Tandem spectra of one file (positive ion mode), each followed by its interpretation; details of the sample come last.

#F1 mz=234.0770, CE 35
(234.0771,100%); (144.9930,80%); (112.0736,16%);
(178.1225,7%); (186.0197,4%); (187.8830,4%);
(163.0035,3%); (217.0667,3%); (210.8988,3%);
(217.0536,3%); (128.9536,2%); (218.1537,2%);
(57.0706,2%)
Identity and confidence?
[M+Na]+ of C7H17NO4S; best candidate, uncertain: C[N+](C)(CCO)CCCS(=O)(=O)[O-]. It comes off at 6.5 min.
Candidates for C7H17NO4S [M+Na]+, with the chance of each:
C[N+](C)(CCO)CCCS(=O)(=O)[O-], p=0.54
something else, p=0.46
Fragment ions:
m/z 112.0736 C4H11NNaO+
m/z 144.9930 C3H6NaO3S+
m/z 163.0035 C3H8NaO4S+
m/z 234.0771 C7H17NNaO4S+ precursor

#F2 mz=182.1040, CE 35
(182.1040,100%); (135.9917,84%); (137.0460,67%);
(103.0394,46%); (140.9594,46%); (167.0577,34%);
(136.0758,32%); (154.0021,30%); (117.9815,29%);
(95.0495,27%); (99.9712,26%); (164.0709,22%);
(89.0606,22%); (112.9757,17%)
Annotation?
Mass differences fit C2H7N to 137.0460. Small ions: 137.0460 C5H5N4O+, 136.0758 C8H10NO+. The spectrum may be mixed. It comes off at 6.7 min.

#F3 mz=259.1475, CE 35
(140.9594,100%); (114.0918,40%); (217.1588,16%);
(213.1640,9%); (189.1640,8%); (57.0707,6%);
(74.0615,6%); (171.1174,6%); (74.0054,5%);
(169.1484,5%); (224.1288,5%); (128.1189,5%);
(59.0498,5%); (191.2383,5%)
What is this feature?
Small ions: 171.1174 C13H15+, 114.0918 C6H12NO+. It comes off at 6.7 min.

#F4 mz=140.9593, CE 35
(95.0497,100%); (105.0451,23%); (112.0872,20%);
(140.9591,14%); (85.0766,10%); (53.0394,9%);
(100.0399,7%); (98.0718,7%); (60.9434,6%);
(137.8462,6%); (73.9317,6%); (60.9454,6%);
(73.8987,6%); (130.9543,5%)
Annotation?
Unassigned. The spectrum may be mixed. It comes off at 6.8 min.

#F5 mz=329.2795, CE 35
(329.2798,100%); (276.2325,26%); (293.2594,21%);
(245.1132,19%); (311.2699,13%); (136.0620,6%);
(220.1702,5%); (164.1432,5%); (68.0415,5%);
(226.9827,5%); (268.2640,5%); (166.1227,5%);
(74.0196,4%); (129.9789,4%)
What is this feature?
The ion is C18H37N2O3+. A better scan would help confirm this. It comes off at 6.8 min.
Fragment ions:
m/z 164.1432 C11H18N+
m/z 166.1227 C10H16NO+
m/z 268.2640 C17H34NO+
m/z 276.2325 C18H30NO+
m/z 293.2594 C18H33N2O+
m/z 311.2699 C18H35N2O2+
m/z 329.2798 C18H37N2O3+ precursor

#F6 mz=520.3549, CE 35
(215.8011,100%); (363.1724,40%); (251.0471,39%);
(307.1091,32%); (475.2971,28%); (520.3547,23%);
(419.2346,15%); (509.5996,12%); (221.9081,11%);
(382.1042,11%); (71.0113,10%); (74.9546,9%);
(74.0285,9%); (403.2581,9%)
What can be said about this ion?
Best ion formula, uncertain: C30H51NO4P+. A better scan would help confirm this. It comes off at 6.8 min.

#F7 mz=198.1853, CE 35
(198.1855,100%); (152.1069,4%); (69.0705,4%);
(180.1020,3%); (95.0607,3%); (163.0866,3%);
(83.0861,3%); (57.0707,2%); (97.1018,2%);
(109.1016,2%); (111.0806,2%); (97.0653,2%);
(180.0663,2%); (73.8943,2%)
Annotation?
The ion is C12H24NO+. The spectrum may be mixed. It comes off at 6.8 min.

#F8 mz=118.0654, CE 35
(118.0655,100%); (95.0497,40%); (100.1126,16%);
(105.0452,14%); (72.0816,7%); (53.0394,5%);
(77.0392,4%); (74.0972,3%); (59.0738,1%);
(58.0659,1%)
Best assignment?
The ion is C8H8N+. It comes off at 6.8 min.

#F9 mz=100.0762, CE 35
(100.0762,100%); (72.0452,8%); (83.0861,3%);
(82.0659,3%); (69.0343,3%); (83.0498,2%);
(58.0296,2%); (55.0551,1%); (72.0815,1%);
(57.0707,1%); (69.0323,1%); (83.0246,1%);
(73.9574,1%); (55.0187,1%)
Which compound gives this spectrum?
C5H10NO+; most likely C5H9NO as [M+H]+. No structure assigned. It comes off at 6.8 min.
Candidates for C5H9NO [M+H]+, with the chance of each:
Butyl isocyanate, CCCCN=C=O, p=0.16
4-ethylazetidin-2-one, CCC1CC(=O)N1, p=0.07
something else, p=0.77
Fragment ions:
m/z 55.0187 C3H3O+
m/z 55.0551 C4H7+
m/z 57.0707 C4H9+
m/z 58.0296 C2H4NO+
m/z 69.0343 C4H5O+
m/z 72.0452 C3H6NO+
m/z 72.0815 C4H10N+
m/z 82.0659 C5H8N+
m/z 83.0498 C5H7O+
m/z 100.0762 C5H10NO+ precursor

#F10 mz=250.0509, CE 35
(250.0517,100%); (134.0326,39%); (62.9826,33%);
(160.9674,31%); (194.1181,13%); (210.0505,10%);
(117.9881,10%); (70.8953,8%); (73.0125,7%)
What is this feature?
Likely inorganic or metal-containing ion. It comes off at 7.0 min.

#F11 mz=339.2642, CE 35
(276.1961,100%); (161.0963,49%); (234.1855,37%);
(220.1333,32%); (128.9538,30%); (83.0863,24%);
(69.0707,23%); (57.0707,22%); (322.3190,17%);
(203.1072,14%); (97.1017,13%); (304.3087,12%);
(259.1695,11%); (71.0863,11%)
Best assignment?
Formula candidates: C19H35N2O3+, score 0.63. Top candidate: [M+H]+ of C19H34N2O3. Assuming C19H35N2O3+: peaks explained: 276.1961 C17H26NO2+, 234.1855 C15H24NO+, 161.0963 C11H13O+, 97.1017 C7H13+, 83.0863 C6H11+, 71.0863 C5H11+, 69.0707 C5H9+, 57.0707 C4H9+. It comes off at 7.0 min.

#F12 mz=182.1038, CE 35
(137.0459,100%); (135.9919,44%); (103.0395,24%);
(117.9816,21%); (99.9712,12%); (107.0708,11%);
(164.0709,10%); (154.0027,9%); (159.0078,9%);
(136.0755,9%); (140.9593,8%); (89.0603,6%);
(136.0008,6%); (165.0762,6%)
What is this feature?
Best ion formula, uncertain: C7H12N5O+. A better scan would help confirm this. It comes off at 7.0 min.

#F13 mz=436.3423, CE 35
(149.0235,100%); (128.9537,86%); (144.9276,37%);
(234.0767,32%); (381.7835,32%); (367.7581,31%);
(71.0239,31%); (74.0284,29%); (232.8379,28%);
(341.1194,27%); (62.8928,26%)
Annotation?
Best ion formula, uncertain: C26H46NO4+. Some main peaks are unassigned, so the spectrum may be mixed. It comes off at 7.1 min.

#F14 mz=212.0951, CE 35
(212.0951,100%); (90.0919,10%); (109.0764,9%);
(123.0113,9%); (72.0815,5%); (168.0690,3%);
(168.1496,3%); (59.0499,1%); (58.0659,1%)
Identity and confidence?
Best ion formula, uncertain: C7H18NO4S+. It comes off at 7.1 min.
Candidates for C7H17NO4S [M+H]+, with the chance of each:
C[N+](C)(CCO)CCCS(=O)(=O)[O-], p=0.48
something else, p=0.52
Fragment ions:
m/z 58.0659 C3H8N+
m/z 59.0499 C3H7O+
m/z 72.0815 C4H10N+
m/z 90.0919 C4H12NO+
m/z 123.0113 C3H7O3S+
m/z 168.0690 C5H14NO3S+
m/z 212.0951 C7H18NO4S+ precursor

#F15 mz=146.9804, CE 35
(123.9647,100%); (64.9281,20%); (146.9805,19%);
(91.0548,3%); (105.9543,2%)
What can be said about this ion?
Likely magnesium adduct ion: MgC2H4N2O2Cl+. It comes off at 7.1 min.

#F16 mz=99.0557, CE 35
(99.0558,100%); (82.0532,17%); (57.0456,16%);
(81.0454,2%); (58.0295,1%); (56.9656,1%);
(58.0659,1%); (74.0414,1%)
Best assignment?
Best ion formula, uncertain: C4H7N2O+. It comes off at 7.1 min.
Fragment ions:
m/z 57.0456 C2H5N2+
m/z 58.0295 C2H4NO+
m/z 81.0454 C4H5N2+
m/z 99.0558 C4H7N2O+ precursor

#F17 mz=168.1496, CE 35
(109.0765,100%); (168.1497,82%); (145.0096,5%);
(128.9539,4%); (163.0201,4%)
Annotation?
C9H18N3+; most likely C9H17N3 as [M+H]+. No structure assigned. It comes off at 7.2 min.
Candidates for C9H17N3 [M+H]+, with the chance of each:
N-[2-(1H-imidazol-5-yl)ethyl]-N-methylpropan-2-amine, CC(C)N(C)CCc1cnc[nH]1, p=0.07
N-[2-(1H-imidazol-5-yl)ethyl]-N-methylpropan-1-amine, CCCN(C)CCc1cnc[nH]1, p=0.06
something else, p=0.87
Fragment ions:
m/z 109.0765 C6H9N2+
m/z 168.1497 C9H18N3+ precursor

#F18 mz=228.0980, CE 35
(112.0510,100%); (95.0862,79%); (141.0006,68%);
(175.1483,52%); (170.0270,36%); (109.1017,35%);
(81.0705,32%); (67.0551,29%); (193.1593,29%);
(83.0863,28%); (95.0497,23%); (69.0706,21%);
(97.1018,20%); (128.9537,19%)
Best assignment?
[M+H]+ of C9H13N3O4; a weak lead is Deoxycytidine, N=c1ccn(C2CC(O)C(CO)O2)c(O)n1 or something close to it. The spectrum may be mixed. It comes off at 7.2 min.
Candidates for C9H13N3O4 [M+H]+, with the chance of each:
Deoxycytidine, N=c1ccn(C2CC(O)C(CO)O2)c(O)n1, p=0.35
CC1OC(n2ccc(N)nc2=O)C(O)C1O, p=0.04
Pentopyranine-C, N=c1ccn(C2OCC(O)CC2O)c(O)n1, p=0.03
something else, p=0.58
Fragment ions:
m/z 67.0551 C5H7+
m/z 69.0706 C5H9+
m/z 81.0705 C6H9+
m/z 83.0863 C6H11+
m/z 95.0497 C6H7O+
m/z 95.0862 C7H11+
m/z 97.1018 C7H13+
m/z 109.1017 C8H13+
m/z 112.0510 C4H6N3O+

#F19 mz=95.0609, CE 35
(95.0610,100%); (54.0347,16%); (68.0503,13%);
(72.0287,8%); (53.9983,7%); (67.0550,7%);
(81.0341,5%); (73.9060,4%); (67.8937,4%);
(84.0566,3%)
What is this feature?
Mass differences fit HCN to 68.0503. It comes off at 7.2 min.

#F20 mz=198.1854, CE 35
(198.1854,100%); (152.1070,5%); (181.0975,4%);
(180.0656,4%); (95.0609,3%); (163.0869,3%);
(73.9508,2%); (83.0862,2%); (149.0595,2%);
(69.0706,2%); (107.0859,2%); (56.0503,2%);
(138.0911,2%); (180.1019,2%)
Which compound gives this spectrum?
The ion is C12H24NO+. A better scan would help confirm this. The spectrum may be mixed. It comes off at 7.2 min.

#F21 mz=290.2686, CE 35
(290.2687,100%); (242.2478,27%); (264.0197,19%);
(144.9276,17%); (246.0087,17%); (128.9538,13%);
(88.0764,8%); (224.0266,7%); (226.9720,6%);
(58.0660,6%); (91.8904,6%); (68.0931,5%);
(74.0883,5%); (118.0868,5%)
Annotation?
Best ion formula, uncertain: C16H36NO3+. A better scan would help confirm this. It comes off at 7.2 min.

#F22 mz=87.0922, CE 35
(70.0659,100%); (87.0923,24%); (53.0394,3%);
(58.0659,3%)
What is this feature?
C4H11N2+; most likely C4H10N2 as [M+H]+. No structure assigned. It comes off at 7.3 min.
Fragment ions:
m/z 70.0659 C4H8N+
m/z 87.0923 C4H11N2+ precursor

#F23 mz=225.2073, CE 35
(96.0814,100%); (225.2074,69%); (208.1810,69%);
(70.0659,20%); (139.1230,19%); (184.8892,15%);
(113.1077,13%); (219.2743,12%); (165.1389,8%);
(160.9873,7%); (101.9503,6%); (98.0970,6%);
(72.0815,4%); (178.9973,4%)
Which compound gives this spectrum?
C12H25N4+; most likely C12H24N4 as [M+H]+. No structure assigned. It comes off at 7.3 min.
Candidates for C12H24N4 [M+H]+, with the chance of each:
CC1CC2NC(C)NC3NC(C)CC(N1)C23, p=0.14
5,12-dimethyl-1,4,8,11-tetrazacyclotetradeca-4,11-diene, CC1=NCCNCCC(C)=NCCNCC1, p=0.10
CC1CC2NC(C)CC3NC(C)CC(N1)N32, p=0.04
something else, p=0.72
Fragment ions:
m/z 70.0659 C4H8N+
m/z 72.0815 C4H10N+
m/z 96.0814 C6H10N+
m/z 98.0970 C6H12N+
m/z 113.1077 C6H13N2+
m/z 139.1230 C8H15N2+
m/z 165.1389 C10H17N2+
m/z 208.1810 C12H22N3+
m/z 225.2074 C12H25N4+ precursor

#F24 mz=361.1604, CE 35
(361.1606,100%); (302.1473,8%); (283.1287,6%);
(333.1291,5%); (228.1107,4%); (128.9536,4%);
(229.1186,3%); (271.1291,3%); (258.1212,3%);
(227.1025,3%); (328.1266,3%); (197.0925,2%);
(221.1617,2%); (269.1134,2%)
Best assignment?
Best ion formula, uncertain: C15H25N2O8+. It comes off at 7.3 min.
Candidates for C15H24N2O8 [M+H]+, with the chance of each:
COC1=C(NC=C(O)CO)CC(O)(CO)CC1=NC(C(=O)O)C(C)O (in silico), p=0.15
something else, p=0.85
Fragment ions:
m/z 197.0925 C9H13N2O3+
m/z 227.1025 C10H15N2O4+
m/z 228.1107 C10H16N2O4+•
m/z 229.1186 C10H17N2O4+
m/z 258.1212 C11H18N2O5+•
m/z 269.1134 C12H17N2O5+
m/z 271.1291 C12H19N2O5+
m/z 302.1473 C13H22N2O6+•
m/z 328.1266 C14H20N2O7+•
m/z 361.1606 C15H25N2O8+ precursor

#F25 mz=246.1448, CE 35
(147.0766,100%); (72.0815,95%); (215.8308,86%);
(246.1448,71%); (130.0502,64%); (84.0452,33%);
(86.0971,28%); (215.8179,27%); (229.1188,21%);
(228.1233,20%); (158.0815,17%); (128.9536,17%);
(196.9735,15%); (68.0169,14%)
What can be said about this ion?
Best ion formula, uncertain: C10H20N3O4+. It comes off at 7.4 min.
Candidates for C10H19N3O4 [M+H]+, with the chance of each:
H-Val-Gln-OH, CC(C)C(N)C(=O)NC(CCC(N)=O)C(=O)O, p=0.19
5-amino-2-(2-aminopentanoylamino)-5-oxopentanoic acid, CCCC(N)C(=O)NC(CCC(N)=O)C(=O)O (in silico), p=0.05
CCCC(N)C(=O)NC(CCC(=O)O)C(N)=O (in silico), p=0.03
something else, p=0.73
Fragment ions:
m/z 72.0815 C4H10N+
m/z 84.0452 C4H6NO+
m/z 86.0971 C5H12N+
m/z 130.0502 C5H8NO3+
m/z 147.0766 C5H11N2O3+
m/z 158.0815 C7H12NO3+
m/z 229.1188 C10H17N2O4+
m/z 246.1448 C10H20N3O4+ precursor

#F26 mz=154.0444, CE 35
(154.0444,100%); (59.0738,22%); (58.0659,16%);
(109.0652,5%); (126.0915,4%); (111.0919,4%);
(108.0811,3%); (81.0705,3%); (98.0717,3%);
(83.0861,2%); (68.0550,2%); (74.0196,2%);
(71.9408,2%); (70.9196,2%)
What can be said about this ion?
Small ions: 109.0652 C7H9O+, 81.0705 C6H9+. It comes off at 7.4 min.

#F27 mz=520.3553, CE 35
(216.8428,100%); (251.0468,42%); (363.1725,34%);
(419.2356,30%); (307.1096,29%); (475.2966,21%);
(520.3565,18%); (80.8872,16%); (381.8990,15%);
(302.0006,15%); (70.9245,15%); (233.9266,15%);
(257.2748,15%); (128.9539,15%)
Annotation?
Best ion formula, uncertain: C30H51NO4P+. A better scan would help confirm this. Some main peaks are unassigned, so the spectrum may be mixed. It comes off at 7.4 min.

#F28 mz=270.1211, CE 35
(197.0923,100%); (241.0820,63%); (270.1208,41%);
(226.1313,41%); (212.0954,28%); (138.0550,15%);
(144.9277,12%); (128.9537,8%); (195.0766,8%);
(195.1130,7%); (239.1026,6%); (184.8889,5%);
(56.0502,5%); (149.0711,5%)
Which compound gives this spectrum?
Mass differences fit CO2 to 226.1313. Small ions: 138.0550 C7H8NO2+. It comes off at 7.4 min.

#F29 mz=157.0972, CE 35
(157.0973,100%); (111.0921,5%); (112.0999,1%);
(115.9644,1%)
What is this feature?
C7H13N2O2+; most likely C7H12N2O2 as [M+H]+. No structure assigned. It comes off at 7.4 min.
Candidates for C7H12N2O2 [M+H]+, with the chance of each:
2-ethyl-1,4,5,6-tetrahydropyrimidine-6-carboxylic acid, CCC1=NCCC(C(=O)O)N1, p=0.09
4-Homoectoine, CC1=NCCCC(C(=O)O)N1, p=0.07
2-(3,4-dihydro-2H-pyrrol-5-ylamino)propanoic acid, CC(NC1=NCCC1)C(=O)O, p=0.05
something else, p=0.79
Fragment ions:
m/z 111.0921 C6H11N2+
m/z 157.0973 C7H13N2O2+ precursor

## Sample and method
MS platform: Q Exactive
Run details: time: 6 hours; treatment: 13C7,15N-labelled homarine; dose: 90 nM; method: HILIC positive mode DDA; latitude and longitude as deposited: 48.15 N, 123.01 W; setting: Puget Sound seawater, 8 m depth, summer; material: marine particulate matter on filter
Title: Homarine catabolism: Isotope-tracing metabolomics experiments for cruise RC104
